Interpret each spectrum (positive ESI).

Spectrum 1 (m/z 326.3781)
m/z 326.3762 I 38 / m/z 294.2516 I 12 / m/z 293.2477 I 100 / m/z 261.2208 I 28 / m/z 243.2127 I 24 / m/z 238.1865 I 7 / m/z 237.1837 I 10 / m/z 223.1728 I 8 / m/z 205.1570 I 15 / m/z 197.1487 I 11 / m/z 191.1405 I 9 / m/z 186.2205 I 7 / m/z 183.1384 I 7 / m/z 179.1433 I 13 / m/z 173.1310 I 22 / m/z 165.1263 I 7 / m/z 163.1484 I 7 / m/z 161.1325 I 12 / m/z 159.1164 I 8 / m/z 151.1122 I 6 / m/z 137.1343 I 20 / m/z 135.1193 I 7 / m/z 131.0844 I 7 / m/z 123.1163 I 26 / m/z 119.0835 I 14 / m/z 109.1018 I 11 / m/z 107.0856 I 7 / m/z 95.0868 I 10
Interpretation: The ion is C22H48N+. A better scan would help confirm this. Much of the strong signal is not assigned to this ion. Elutes at 8.4 min.

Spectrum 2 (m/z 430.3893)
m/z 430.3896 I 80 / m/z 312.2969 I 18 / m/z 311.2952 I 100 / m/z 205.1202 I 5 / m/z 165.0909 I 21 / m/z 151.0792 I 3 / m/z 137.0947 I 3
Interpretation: [M]+ of C25H52NO4; a weak lead is bis(2-hydroxyethyl)-methyl-(2-octadecanoyloxyethyl)azanium, CCCCCCCCCCCCCCCCCC(=O)OCC[N+](C)(CCO)CCO or something close to it. A better scan would help confirm this. Elutes at 8.5 min.
Assigned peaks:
- 165.0909: C10H13O2+
- 311.2952: C20H39O2+
- 430.3896: precursor
Candidates, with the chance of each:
- bis(2-hydroxyethyl)-methyl-(2-octadecanoyloxyethyl)azanium, CCCCCCCCCCCCCCCCCC(=O)OCC[N+](C)(CCO)CCO as [M]+ 0.55
- 2-(2-prop-2-enoxyethoxy)ethyl octadecanoate, C=CCOCCOCCOC(=O)CCCCCCCCCCCCCCCCC as [M+NH4]+ 0.03
- 2-[2-[2-(methylamino)ethoxy]ethoxy]ethyl octadecanoate, CCCCCCCCCCCCCCCCCC(=O)OCCOCCOCCNC as [M+H]+ 0.03
- other 0.39

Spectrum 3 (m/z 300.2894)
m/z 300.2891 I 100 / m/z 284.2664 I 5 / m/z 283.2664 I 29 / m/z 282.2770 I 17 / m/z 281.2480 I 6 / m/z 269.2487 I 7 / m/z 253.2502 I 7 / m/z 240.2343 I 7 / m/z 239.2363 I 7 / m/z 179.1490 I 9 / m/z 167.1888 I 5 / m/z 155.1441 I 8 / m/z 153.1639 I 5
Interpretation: The ion is C18H38NO2+. A better scan would help confirm this. Elutes at 8.5 min.

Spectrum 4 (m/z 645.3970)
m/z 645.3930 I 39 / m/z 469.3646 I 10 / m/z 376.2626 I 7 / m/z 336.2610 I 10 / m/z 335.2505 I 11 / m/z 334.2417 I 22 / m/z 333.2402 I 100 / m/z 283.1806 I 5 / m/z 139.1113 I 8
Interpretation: Likely formula C35H58O9 ([M+Na]+, ion C35H58NaO9+). Likely class: Prenol lipids. Another ion of the same compound would help confirm this. Elutes at 8.6 min.
Assigned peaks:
- 139.1113: C9H15O+
- 333.2402: C19H34NaO3+
- 469.3646: C29H50NaO3+
- 645.3930: precursor

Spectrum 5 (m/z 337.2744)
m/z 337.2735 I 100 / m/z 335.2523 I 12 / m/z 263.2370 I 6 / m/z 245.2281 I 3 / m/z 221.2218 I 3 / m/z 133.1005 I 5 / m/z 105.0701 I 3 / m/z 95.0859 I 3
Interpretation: The ion is C21H37O3+. Elutes at 8.6 min.
Assigned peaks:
- 95.0859: C7H11+
- 105.0701: C8H9+
- 133.1005: C10H13+
- 245.2281: C18H29+
- 263.2370: C18H31O+
- 337.2735: precursor

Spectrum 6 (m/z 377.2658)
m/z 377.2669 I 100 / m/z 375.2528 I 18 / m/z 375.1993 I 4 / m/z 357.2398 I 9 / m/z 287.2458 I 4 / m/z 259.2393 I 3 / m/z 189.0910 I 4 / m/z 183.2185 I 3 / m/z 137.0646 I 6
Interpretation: Tentative composition C21H38NaO4+. A better scan would help confirm this. Elutes at 8.7 min.

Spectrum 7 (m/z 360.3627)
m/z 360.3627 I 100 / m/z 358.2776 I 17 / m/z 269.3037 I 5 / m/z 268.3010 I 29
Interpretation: [M]+ of C25H46N; a weak lead is Cetalkonium, CCCCCCCCCCCCCCCC[N+](C)(C)Cc1ccccc1 or something close to it. Likely class: Benzene and substituted derivatives. Elutes at 8.8 min.
Assigned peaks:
- 268.3010: C18H38N+
- 360.3627: precursor
Candidates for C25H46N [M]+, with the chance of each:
- Cetalkonium, CCCCCCCCCCCCCCCC[N+](C)(C)Cc1ccccc1 0.58
- benzyl-diethyl-tetradecylazanium, CCCCCCCCCCCCCC[N+](CC)(CC)Cc1ccccc1 0.03
- other 0.39

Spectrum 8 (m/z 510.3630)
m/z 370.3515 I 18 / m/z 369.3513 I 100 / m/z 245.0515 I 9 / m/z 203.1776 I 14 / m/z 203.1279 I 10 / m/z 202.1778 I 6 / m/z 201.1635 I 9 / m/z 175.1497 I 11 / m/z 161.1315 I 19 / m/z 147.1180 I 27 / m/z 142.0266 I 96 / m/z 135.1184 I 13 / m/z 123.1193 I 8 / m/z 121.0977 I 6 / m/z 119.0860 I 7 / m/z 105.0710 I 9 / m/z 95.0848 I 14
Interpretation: Fragments with one fitting formula: 147.1180 C11H15+, 119.0860 C9H11+, 105.0710 C8H9+. Elutes at 8.8 min.

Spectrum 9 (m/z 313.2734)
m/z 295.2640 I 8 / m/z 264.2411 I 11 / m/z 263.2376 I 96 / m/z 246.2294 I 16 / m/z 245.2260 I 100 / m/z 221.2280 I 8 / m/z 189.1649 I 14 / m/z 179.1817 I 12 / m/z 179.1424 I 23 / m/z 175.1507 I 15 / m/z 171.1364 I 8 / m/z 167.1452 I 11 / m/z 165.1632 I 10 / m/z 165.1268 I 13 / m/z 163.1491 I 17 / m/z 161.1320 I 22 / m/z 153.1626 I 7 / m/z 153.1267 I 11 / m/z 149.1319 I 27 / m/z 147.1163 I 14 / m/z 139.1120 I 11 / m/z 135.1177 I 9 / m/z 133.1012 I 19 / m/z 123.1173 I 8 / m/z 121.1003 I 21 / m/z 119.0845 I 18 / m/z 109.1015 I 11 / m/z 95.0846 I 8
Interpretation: Tentatively the lipid FA 18:1;O methyl ester (C19H36O3, [M+H]+). Elutes at 8.9 min.
Assigned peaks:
- 95.0846: C7H11+
- 109.1015: C8H13+
- 121.1003: C9H13+
- 123.1173: C9H15+
- 133.1012: C10H13+
- 135.1177: C10H15+
- 139.1120: C9H15O+
- 147.1163: C11H15+
- 149.1319: C11H17+
- 153.1267: C10H17O+
- 161.1320: C12H17+
- 163.1491: C12H19+
- 165.1268: C11H17O+
- 165.1632: C12H21+
- 221.2280: C16H29+
- 245.2260: C18H29+
- 263.2376: C18H31O+
- 295.2640: C19H35O2+

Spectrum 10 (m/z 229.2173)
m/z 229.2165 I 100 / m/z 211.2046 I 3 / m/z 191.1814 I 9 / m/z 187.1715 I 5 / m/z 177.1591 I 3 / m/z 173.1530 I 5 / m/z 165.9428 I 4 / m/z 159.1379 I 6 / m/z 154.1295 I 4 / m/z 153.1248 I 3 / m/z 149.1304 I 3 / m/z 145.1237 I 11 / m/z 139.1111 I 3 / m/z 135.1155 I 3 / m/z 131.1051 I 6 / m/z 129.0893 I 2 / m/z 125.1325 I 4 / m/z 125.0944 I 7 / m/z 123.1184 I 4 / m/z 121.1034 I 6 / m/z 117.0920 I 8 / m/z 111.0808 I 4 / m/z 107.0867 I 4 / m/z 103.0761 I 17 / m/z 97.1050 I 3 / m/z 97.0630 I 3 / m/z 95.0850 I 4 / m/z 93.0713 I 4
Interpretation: The ion is C14H29O2+. A better scan would help confirm this. Elutes at 8.9 min.

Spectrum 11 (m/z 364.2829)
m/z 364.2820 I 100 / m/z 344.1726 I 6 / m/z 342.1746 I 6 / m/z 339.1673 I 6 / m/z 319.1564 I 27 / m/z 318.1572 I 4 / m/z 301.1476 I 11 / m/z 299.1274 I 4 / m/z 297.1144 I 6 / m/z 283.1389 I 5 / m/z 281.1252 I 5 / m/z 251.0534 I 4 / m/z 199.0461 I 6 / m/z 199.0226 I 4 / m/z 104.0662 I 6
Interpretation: The ion is C20H39NNaO3+. Another ion of the same compound would help confirm this. Elutes at 8.9 min.

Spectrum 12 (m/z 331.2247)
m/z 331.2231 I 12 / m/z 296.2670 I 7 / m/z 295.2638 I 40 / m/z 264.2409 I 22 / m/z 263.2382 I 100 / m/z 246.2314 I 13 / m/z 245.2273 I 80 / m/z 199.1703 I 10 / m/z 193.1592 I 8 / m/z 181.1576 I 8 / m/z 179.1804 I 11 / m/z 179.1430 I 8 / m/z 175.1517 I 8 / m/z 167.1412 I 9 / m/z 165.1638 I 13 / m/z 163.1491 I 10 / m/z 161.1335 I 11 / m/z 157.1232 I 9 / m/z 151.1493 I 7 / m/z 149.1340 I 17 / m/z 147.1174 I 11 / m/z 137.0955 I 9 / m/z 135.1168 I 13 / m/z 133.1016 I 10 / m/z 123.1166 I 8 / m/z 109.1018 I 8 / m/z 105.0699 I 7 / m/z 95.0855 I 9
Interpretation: Tentative composition C19H32NaO3+. Another ion of the same compound would help confirm this. Elutes at 9.0 min.
Assigned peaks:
- 95.0855: C7H11+
- 105.0699: C8H9+
- 109.1018: C8H13+
- 123.1166: C9H15+
- 133.1016: C10H13+
- 135.1168: C10H15+
- 137.0955: C9H13O+
- 147.1174: C11H15+
- 151.1493: C11H19+
- 157.1232: C9H17O2+
- 161.1335: C12H17+
- 163.1491: C12H19+
- 165.1638: C12H21+
- 167.1412: C9H20NaO+
- 179.1430: C12H19O+
- 179.1804: C13H23+
- 193.1592: C13H21O+
- 199.1703: C12H23O2+
- 245.2273: C18H29+
- 263.2382: C18H31O+
- 331.2231: precursor

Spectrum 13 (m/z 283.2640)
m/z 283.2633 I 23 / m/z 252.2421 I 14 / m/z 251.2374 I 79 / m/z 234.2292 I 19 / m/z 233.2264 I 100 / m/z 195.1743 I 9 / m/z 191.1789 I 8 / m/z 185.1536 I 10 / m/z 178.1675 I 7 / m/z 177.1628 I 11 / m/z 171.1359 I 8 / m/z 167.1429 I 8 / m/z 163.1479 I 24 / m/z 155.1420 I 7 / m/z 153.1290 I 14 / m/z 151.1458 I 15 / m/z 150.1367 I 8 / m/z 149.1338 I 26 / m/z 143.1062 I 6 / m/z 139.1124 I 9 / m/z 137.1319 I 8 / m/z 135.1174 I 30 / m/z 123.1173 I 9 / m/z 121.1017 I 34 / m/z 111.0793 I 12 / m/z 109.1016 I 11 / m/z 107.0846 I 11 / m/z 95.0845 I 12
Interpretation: Tentatively the lipid FA 17:1 methyl ester (C18H34O2, [M+H]+). Elutes at 9.0 min.
Assigned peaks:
- 95.0845: C7H11+
- 107.0846: C8H11+
- 109.1016: C8H13+
- 121.1017: C9H13+
- 123.1173: C9H15+
- 135.1174: C10H15+
- 137.1319: C10H17+
- 139.1124: C9H15O+
- 143.1062: C8H15O2+
- 149.1338: C11H17+
- 167.1429: C11H19O+
- 185.1536: C11H21O2+
- 195.1743: C13H23O+
- 233.2264: C17H29+
- 251.2374: C17H31O+
- 283.2633: precursor

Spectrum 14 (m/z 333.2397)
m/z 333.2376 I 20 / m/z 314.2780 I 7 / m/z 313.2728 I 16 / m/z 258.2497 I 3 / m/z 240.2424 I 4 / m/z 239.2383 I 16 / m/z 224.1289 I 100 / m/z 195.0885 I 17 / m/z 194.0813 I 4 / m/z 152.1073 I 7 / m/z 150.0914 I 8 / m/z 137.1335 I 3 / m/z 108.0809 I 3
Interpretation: Tentative composition C19H34NaO3+. Another ion of the same compound would help confirm this. Much of the strong signal is not assigned to this ion. Elutes at 9.2 min.

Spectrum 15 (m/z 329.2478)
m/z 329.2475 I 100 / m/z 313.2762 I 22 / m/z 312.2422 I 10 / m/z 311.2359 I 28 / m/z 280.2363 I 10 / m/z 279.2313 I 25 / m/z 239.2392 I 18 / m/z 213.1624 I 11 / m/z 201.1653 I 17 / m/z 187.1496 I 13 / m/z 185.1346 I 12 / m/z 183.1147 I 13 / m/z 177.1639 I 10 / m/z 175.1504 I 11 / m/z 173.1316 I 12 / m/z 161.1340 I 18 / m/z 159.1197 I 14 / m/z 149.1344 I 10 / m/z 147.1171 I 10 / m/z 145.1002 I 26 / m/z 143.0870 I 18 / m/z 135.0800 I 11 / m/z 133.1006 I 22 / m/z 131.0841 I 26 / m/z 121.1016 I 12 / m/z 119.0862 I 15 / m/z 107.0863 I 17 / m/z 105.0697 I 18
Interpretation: Tentative composition C22H33O2+. Elutes at 9.2 min.

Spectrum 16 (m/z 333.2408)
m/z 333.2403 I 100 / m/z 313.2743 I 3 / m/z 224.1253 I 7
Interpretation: Tentative composition C19H34NaO3+. Another ion of the same compound would help confirm this. Elutes at 9.3 min.

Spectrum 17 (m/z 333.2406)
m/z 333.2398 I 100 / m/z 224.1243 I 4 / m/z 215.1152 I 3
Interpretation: The ion is C19H34NaO3+. Another ion of the same compound would help confirm this. Elutes at 9.3 min.

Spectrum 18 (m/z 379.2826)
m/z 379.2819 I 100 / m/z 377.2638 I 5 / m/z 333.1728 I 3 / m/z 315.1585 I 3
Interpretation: Tentative composition C21H40NaO4+. A better scan would help confirm this. Elutes at 9.3 min.

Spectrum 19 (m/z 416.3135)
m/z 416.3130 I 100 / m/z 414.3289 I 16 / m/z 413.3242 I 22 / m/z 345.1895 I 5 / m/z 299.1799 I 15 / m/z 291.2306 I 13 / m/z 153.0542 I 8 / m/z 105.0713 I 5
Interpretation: Tentative composition C26H42NO3+. A better scan would help confirm this. Elutes at 9.4 min.

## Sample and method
Source: Homo sapiens
MS platform: maXis
Study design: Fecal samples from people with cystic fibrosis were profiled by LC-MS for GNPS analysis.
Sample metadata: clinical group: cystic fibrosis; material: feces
Study: CF Fecal study
MassIVE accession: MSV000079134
